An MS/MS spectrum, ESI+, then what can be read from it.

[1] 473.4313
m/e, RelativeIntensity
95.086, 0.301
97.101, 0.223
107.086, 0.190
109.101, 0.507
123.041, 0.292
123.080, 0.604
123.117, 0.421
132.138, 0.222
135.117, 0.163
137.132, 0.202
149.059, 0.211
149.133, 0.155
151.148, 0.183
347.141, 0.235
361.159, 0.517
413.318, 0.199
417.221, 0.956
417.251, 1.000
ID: By mass alone: 151.148 C11H19+, 149.133 C11H17+, 137.132 C10H17+, 135.117 C10H15+, 132.138 C7H18NO+, 123.117 C9H15+, 109.101 C8H13+, 107.086 C8H11+, 97.101 C7H13+, 95.086 C7H11+. Retention 1657 s.

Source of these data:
Source: Homo sapiens
MS platform: LTQ Orbitrap Velos
Study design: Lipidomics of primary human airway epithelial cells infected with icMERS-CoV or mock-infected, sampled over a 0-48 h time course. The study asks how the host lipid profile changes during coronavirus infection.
Treatment: icMERS-CoV infection
Material: primary human airway epithelial cells
Method: lipidomics LC-MS/MS positive mode, HSS T3 column, LTQ Orbitrap Velos
Time: 24 h
Data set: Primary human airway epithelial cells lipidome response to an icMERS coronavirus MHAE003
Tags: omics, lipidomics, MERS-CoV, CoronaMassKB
